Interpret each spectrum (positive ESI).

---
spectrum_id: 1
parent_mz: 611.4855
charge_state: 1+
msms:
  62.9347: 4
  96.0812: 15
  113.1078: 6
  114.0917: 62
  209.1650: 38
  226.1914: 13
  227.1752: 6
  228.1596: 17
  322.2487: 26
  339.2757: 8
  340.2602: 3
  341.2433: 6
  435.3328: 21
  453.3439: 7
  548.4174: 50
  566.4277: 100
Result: Small ions: 114.0917 C6H12NO+, 113.1078 C6H13N2+, 96.0812 C6H10N+. Retention 259 s.

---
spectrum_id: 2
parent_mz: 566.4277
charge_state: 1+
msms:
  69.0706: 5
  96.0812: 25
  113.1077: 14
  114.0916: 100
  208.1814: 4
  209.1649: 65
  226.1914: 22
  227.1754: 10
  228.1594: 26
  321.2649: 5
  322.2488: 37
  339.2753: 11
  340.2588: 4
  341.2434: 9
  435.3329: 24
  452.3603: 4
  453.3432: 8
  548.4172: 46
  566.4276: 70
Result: Tentatively O=C1CCCCCNC(=O)CCCCCNC(=O)CCCCCNC(=O)CCCCCNC(=O)CCCCCN1 (C30H55N5O5, [M+H]+). (p = 0.58). Retention 258 s.
Candidates for C30H55N5O5 [M+H]+, with the chance of each: O=C1CCCCCNC(=O)CCCCCNC(=O)CCCCCNC(=O)CCCCCNC(=O)CCCCCN1 0.58; none of these 0.42
Annotated peaks: 566.4276 C30H56N5O5+ (precursor); 321.2649 C17H37O5+; 228.1594 C12H22NO3+; 227.1754 C12H23N2O2+; 226.1914 C12H24N3O+; 209.1649 C12H21N2O+; 114.0916 C6H12NO+; 113.1077 C6H13N2+; 96.0812 C6H10N+; 69.0706 C5H9+

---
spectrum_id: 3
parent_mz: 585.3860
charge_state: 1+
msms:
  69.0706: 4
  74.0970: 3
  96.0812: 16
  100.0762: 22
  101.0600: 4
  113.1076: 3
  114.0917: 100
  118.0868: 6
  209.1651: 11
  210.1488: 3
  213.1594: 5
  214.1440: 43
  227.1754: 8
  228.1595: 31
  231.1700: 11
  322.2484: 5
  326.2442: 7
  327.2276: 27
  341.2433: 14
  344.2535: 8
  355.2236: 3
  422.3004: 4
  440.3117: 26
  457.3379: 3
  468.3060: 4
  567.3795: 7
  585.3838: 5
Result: Best ion formula, uncertain: C29H53N4O8+. (p = 0.56). Retention 259 s.
Annotated peaks: 585.3838 C29H53N4O8+ (precursor); 326.2442 C17H32N3O3+; 228.1595 C12H22NO3+; 227.1754 C12H23N2O2+; 214.1440 C11H20NO3+; 209.1651 C12H21N2O+; 118.0868 C5H12NO2+; 114.0917 C6H12NO+; 101.0600 C5H9O2+; 100.0762 C5H10NO+; 96.0812 C6H10N+

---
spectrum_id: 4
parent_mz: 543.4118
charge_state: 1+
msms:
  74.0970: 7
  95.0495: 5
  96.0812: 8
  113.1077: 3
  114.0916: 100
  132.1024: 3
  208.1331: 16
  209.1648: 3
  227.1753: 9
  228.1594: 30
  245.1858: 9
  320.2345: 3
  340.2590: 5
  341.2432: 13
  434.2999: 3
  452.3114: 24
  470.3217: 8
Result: Small ions: 114.0916 C6H12NO+, 96.0812 C6H10N+, 74.0970 C4H12N+. Retention 258 s.

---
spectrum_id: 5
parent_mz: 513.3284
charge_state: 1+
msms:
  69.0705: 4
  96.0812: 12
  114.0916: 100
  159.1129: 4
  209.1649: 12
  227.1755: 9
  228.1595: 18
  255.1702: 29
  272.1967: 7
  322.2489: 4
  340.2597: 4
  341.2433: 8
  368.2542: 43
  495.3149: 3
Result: Best ion formula, uncertain: C25H45N4O7+. This ion alone may not settle the call. (p = 0.87). Retention 257 s.
Annotated peaks: 255.1702 C13H23N2O3+; 228.1595 C12H22NO3+; 227.1755 C12H23N2O2+; 209.1649 C12H21N2O+; 114.0916 C6H12NO+; 96.0812 C6H10N+; 69.0705 C5H9+

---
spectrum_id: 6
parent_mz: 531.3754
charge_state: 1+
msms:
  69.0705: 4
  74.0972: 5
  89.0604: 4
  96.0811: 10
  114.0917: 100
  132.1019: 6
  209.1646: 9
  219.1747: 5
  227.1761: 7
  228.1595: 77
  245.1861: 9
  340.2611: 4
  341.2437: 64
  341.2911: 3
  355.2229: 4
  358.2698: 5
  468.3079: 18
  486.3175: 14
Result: Best ion formula, uncertain: C26H51N4O7+. This ion alone may not settle the call. (p = 0.86). Retention 257 s.
Annotated peaks: 468.3079 C24H42N3O6+ loss of C2H9NO; 340.2611 C18H34N3O3+; 245.1861 C12H25N2O3+; 228.1595 C12H22NO3+; 227.1761 C12H23N2O2+; 219.1747 C15H23O+; 132.1019 C6H14NO2+; 114.0917 C6H12NO+; 96.0811 C6H10N+; 74.0972 C4H12N+

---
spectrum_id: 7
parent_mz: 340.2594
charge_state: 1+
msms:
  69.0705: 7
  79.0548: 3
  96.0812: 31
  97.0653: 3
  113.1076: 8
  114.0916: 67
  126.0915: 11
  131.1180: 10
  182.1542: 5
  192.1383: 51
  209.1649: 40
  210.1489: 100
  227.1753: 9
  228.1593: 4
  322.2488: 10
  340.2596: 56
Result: Tentatively O=C1CCCCCNC(=O)CCCCCNC(=O)CCCCCN1 or a related isomer (C18H33N3O3, [M+H]+). (p = 0.51). Retention 258 s.
Candidates, with the chance of each: O=C1CCCCCNC(=O)CCCCCNC(=O)CCCCCN1 as [M+H]+ 0.27; 6-[6-(6-aminohexanoylamino)hexanoylamino]hexanoic acid, NCCCCCC(=O)NCCCCCC(=O)NCCCCCC(=O)O as [M+H-H2O]+ 0.10; none of these 0.63
Annotated peaks: 340.2596 C18H34N3O3+ (precursor); 227.1753 C12H23N2O2+; 210.1489 C12H20NO2+; 209.1649 C12H21N2O+; 192.1383 C12H18NO+; 182.1542 C11H20NO+; 131.1180 C6H15N2O+; 126.0915 C7H12NO+; 114.0916 C6H12NO+; 113.1076 C6H13N2+; 96.0812 C6H10N+; 69.0705 C5H9+

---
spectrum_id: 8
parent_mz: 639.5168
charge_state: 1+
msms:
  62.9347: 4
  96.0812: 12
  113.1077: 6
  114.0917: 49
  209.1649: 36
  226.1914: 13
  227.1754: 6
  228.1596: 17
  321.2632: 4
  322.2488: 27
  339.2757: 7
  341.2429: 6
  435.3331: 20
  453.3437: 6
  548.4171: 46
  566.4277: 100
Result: Small ions: 114.0917 C6H12NO+, 113.1077 C6H13N2+, 96.0812 C6H10N+. Retention 259 s.

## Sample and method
Source given for the study: environmental samples
Mass spectrometer: Q Exactive HF
Preparation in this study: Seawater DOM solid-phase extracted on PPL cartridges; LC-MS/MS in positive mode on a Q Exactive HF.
Sample metadata: method: LC-MS/MS positive mode, Q Exactive HF; setting: incubation experiment E1; extract: PPL solid-phase extraction; material: seawater dissolved organic matter
Dataset: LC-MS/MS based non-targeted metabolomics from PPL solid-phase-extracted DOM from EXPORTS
